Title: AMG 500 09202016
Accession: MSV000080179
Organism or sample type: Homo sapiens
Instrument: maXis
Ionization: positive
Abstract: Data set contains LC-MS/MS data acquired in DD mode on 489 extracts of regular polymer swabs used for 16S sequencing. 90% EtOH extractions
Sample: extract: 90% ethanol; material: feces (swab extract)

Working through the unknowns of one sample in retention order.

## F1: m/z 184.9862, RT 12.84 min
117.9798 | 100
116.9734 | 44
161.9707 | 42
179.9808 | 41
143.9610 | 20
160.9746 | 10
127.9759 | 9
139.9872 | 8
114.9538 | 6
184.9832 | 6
Reads as inorganic or metal-containing ion. (p = 0.80)

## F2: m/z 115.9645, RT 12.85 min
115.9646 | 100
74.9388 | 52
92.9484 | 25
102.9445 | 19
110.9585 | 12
Reads as inorganic or metal-containing ion. (p = 0.80)

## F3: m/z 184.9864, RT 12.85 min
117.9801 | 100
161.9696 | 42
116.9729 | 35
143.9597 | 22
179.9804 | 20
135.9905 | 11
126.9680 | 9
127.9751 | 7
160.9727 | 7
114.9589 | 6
Reads as inorganic or metal-containing ion. (p = 0.80)

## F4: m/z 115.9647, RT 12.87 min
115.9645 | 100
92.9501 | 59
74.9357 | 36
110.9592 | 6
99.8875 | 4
Reads as inorganic or metal-containing ion. (p = 0.80)

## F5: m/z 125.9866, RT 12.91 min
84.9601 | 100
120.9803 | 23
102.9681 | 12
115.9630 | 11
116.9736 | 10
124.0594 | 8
Reads as inorganic or metal-containing ion. (p = 0.80)

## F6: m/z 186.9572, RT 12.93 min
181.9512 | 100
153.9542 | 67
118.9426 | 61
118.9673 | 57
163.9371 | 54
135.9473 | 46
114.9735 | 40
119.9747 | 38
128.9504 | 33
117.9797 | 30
Reads as inorganic or metal-containing ion. (p = 0.65)

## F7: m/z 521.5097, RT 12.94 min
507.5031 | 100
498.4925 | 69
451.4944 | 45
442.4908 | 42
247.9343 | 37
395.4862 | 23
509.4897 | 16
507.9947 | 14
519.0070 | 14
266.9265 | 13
Reads as inorganic or metal-containing ion. (p = 0.65)

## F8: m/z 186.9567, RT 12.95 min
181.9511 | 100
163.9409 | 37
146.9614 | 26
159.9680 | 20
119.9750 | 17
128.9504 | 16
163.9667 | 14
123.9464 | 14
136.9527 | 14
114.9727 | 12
Reads as inorganic or metal-containing ion. (p = 0.80)

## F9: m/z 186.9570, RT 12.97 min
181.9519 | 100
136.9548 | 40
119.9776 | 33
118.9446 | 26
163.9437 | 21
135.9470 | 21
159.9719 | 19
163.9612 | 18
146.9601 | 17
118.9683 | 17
Reads as inorganic or metal-containing ion. (p = 0.80)

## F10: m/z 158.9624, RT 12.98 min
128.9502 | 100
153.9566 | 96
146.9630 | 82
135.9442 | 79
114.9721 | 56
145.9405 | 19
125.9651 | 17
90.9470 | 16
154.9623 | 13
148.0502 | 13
Reads as inorganic or metal-containing ion. (p = 0.80)

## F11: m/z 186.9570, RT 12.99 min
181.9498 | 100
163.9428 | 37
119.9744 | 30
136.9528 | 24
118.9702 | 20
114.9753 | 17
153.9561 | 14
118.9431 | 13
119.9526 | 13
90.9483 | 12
Reads as inorganic or metal-containing ion. (p = 0.80)

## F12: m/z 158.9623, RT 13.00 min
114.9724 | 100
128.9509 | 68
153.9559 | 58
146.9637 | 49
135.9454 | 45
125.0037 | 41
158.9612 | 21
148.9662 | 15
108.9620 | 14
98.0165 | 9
Reads as inorganic or metal-containing ion. (p = 0.80)

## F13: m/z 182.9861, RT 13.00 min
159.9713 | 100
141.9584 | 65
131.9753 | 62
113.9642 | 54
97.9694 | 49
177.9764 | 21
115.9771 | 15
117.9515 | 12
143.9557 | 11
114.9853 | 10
Reads as inorganic or metal-containing ion. (p = 0.80)

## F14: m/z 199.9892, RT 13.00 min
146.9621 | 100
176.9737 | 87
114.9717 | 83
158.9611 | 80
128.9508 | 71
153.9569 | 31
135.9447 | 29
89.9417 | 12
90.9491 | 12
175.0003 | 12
Reads as inorganic or metal-containing ion. (p = 0.80)

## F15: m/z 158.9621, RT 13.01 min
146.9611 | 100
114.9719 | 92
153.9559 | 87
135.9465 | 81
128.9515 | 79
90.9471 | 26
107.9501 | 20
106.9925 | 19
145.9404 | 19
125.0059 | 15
Reads as inorganic or metal-containing ion. (p = 0.80)

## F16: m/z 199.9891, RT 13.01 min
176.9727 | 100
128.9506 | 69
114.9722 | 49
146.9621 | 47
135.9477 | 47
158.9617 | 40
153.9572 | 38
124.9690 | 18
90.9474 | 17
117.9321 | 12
Reads as inorganic or metal-containing ion. (p = 0.80)

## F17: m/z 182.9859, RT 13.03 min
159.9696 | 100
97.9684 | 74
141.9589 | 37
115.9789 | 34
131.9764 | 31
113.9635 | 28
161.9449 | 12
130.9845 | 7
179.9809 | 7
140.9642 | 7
Reads as inorganic or metal-containing ion. (p = 0.80)
